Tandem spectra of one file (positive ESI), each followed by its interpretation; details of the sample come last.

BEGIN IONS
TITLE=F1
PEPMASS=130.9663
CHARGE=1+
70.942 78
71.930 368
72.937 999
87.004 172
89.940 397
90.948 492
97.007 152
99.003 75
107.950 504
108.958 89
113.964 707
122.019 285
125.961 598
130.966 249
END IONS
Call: Reads as inorganic or metal-containing ion. Retention time: 93 s.

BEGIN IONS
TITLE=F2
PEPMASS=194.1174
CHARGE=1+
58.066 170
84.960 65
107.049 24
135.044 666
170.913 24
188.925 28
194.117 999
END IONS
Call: Neutral losses: C3H9N to 135.044. Peaks explained: 135.044 C8H7O2+, 58.066 C3H8N+. Tentatively (4-carboxyphenyl)methyl-trimethylazanium, C[N+](C)(C)Cc1ccc(C(=O)O)cc1 (C11H16NO2, [M]+). Retention time: 94 s.
Structure candidates for C11H16NO2 [M]+, most likely first: 57% (4-carboxyphenyl)methyl-trimethylazanium, C[N+](C)(C)Cc1ccc(C(=O)O)cc1; 6% (3-carboxyphenyl)methyl-trimethylazanium, C[N+](C)(C)Cc1cccc(C(=O)O)c1; 37% none of these

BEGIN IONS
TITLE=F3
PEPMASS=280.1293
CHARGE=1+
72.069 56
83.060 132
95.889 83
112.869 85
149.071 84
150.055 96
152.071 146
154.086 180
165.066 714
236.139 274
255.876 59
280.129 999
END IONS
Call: Neutral losses: CO2 to 236.139. Formula candidates: C13H18N3O4+ 0.59. If right, neutral C13H17N3O4, [M+H]+. If C13H18N3O4+: assigned ions: 236.139 C12H18N3O2+, 165.066 C8H9N2O2+, 154.086 C8H12NO2+. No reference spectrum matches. Retention time: 124 s.

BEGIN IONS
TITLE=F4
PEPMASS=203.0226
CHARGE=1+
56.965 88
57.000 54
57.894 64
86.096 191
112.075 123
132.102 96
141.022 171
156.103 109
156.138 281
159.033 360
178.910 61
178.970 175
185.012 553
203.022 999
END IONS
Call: Reads as calcium adduct ion (CaC6H11O5+). Retention time: 40 s.

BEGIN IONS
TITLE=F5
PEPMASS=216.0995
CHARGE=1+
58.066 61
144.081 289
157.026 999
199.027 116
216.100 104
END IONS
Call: Neutral losses: C3H9N to 157.026. Assigned ions: 157.026 C8H6NaO2+, 144.081 C10H10N+, 58.066 C3H8N+. Tentative composition C11H15NNaO2+. Retention time: 102 s.
Structure candidates for C11H15NO2 [M+Na]+, most likely first: 10% 2-phenyl-2-(trimethylazaniumyl)acetate, C[N+](C)(C)C(C(=O)[O-])c1ccccc1; 90% none of these

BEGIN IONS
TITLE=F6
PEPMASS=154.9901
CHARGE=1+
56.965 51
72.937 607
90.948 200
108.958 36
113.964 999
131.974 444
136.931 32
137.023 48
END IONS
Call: Reads as inorganic or metal-containing ion. Retention time: 93 s.

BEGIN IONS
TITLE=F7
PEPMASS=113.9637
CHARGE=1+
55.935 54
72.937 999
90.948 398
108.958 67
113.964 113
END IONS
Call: Reads as inorganic or metal-containing ion. Retention time: 64 s.

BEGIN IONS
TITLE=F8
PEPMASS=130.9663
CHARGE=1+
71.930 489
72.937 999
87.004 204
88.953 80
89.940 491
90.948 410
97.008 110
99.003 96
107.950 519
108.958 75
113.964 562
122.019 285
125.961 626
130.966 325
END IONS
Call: Reads as inorganic or metal-containing ion. Retention time: 123 s.

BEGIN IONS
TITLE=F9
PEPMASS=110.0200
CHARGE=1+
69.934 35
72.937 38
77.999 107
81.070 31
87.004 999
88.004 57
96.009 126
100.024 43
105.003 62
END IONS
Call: Reads as magnesium adduct ion (MgC2H4N3O+). A better scan would help confirm this. Retention time: 74 s.

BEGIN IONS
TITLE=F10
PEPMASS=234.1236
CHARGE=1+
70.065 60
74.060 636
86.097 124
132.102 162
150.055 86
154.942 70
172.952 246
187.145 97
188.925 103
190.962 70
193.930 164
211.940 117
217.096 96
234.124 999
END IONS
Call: Neutral losses: NH3 to 217.096. Tentative composition C12H16N3O2+. A better scan would help confirm this. Retention time: 34 s.

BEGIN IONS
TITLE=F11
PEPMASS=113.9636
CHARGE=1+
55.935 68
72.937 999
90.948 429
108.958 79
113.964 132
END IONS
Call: Reads as inorganic or metal-containing ion. Retention time: 94 s.

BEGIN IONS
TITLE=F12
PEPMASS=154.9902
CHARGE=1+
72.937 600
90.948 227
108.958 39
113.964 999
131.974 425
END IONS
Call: Reads as inorganic or metal-containing ion. Retention time: 129 s.

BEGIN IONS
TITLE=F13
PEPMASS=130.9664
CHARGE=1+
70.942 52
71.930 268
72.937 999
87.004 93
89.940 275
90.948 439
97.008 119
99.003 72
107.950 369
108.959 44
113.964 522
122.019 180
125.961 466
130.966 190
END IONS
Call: Reads as inorganic or metal-containing ion. Retention time: 62 s.

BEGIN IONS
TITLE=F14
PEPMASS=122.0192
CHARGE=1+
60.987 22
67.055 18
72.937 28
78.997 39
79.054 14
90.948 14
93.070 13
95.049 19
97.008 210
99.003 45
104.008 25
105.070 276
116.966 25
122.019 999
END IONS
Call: Formula: undetermined. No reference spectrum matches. Retention time: 42 s.

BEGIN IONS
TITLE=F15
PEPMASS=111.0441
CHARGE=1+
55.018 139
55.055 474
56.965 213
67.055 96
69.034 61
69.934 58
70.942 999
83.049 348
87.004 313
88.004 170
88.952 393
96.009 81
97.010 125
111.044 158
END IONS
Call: Neutral losses: CO to 83.049. Main product ions: 83.049 C5H7O+, 55.055 C4H7+, 55.018 C3H3O+. Ion formula C6H7O2+; adduct and structure open. Much of the strong signal is not assigned to this ion. Retention time: 41 s.

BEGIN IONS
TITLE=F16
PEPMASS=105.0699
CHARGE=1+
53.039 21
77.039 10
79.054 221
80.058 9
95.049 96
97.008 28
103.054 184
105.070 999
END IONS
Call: Fragment formulas: 79.054 C6H7+, 77.039 C6H5+, 53.039 C4H5+. Ion formula C8H9+; adduct and structure open. Retention time: 37 s.

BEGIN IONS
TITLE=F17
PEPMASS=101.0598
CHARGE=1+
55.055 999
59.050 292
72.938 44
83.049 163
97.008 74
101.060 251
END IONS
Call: Neutral losses: H2O to 83.049, C2H2O to 59.050, CH2O2 to 55.055. Peaks explained: 83.049 C5H7O+, 59.050 C3H7O+, 55.055 C4H7+. Tentatively 5-valerolactone, O=C1CCCCO1 (C5H8O2, [M+H]+). Likely class: Lactones. Retention time: 41 s.
Structure candidates for C5H8O2 [M+H]+, most likely first: 64% 5-valerolactone, O=C1CCCCO1; 5% Gamma-Valerolactone, CC1CCC(=O)O1; 31% none of these

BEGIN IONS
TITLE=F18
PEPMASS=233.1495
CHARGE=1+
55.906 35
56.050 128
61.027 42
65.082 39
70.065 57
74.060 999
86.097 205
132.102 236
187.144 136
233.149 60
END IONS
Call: Neutral losses: CH2O2 to 187.144. Assigned ions: 132.102 C6H14NO2+, 74.060 C3H8NO+. Likely formula C10H20N2O4 ([M+H]+, ion C10H21N2O4+). Likely class: Carboxylic acids and derivatives. Retention time: 35 s.
Structure candidates for C10H20N2O4 [M+H]+, most likely first: 30% Threonylleucine, CC(C)CC(NC(=O)C(N)C(C)O)C(=O)O; 10% Thr-Ile, CCC(C)C(NC(=O)C(N)C(C)O)C(=O)O; 60% none of these

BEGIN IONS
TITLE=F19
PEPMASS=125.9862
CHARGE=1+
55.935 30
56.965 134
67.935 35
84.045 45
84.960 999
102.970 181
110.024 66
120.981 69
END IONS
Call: Reads as calcium adduct ion (CaC3H4NO2+). Retention time: 34 s.

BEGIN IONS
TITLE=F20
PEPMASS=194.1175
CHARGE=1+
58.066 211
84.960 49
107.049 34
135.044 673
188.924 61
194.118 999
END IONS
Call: Neutral losses: C3H9N to 135.044. Fragment formulas: 135.044 C8H7O2+, 107.049 C7H7O+, 58.066 C3H8N+. Tentatively (4-carboxyphenyl)methyl-trimethylazanium, C[N+](C)(C)Cc1ccc(C(=O)O)cc1 (C11H16NO2, [M]+). Retention time: 64 s.
Structure candidates for C11H16NO2 [M]+, most likely first: 57% (4-carboxyphenyl)methyl-trimethylazanium, C[N+](C)(C)Cc1ccc(C(=O)O)cc1; 6% (3-carboxyphenyl)methyl-trimethylazanium, C[N+](C)(C)Cc1cccc(C(=O)O)c1; 37% none of these

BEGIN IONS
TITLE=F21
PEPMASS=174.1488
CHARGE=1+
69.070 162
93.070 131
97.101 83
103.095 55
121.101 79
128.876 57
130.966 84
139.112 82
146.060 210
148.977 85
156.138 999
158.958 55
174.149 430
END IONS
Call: Neutral losses: H2O to 156.138. Fragment formulas: 156.138 C9H18NO+, 69.070 C5H9+. Tentatively 9-aminononanoic acid, NCCCCCCCCC(=O)O (C9H19NO2, [M+H]+). Retention time: 104 s.
Structure candidates for C9H19NO2 [M+H]+, most likely first: 65% 9-aminononanoic acid, NCCCCCCCCC(=O)O; 35% none of these

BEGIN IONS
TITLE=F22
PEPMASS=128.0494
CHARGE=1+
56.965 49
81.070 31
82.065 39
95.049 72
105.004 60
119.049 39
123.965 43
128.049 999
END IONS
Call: Tentative composition C9H6N+. Another ion of the same compound would help confirm this. Retention time: 63 s.

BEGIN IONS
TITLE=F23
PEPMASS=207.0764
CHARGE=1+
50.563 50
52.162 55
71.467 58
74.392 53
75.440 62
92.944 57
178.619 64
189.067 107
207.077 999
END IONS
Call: Neutral losses: H2O to 189.067. Ion formula C10H11N2O3+; adduct and structure open. A better scan would help confirm this. Retention time: 60 s.

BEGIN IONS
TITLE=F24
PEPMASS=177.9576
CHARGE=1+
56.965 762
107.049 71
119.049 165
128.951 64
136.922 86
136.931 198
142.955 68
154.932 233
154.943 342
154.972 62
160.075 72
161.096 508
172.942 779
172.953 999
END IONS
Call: Reads as inorganic or metal-containing ion. Retention time: 35 s.

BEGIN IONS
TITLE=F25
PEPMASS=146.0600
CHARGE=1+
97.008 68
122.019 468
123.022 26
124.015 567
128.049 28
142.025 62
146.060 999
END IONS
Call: Ion formula C9H8NO+; adduct and structure open. Much of the strong signal is not assigned to this ion. Retention time: 65 s.

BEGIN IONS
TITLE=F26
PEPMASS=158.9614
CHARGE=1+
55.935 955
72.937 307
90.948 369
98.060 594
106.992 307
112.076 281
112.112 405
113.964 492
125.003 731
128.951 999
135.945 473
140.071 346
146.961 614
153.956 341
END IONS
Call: Reads as iron adduct ion (FeC3H5NO3+). Retention time: 35 s.

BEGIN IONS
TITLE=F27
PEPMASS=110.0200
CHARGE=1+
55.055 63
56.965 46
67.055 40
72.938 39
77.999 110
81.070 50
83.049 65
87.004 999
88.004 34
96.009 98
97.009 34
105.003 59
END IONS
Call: Reads as magnesium adduct ion (MgC2H4N3O+). A better scan would help confirm this. Retention time: 44 s.

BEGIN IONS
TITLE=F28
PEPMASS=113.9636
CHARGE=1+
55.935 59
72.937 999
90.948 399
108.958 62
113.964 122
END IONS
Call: Reads as inorganic or metal-containing ion. Retention time: 124 s.

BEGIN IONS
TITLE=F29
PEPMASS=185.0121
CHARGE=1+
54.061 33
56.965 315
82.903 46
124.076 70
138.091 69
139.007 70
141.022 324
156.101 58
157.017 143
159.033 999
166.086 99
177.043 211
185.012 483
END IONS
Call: Reads as calcium adduct ion (CaC6H9O4+). Retention time: 42 s.

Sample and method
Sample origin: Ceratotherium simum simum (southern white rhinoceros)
Instrument: Q Exactive
Sample metadata: health: healthy; sex: female; latitude and longitude as deposited: 32.88 N, 117.23 W; setting: zoo; material: feces; extract: methanol-water (1:1); method: C18 reverse phase, positive ESI, Q Exactive
Project: SD Zoo - Rhino fecal samples 2019
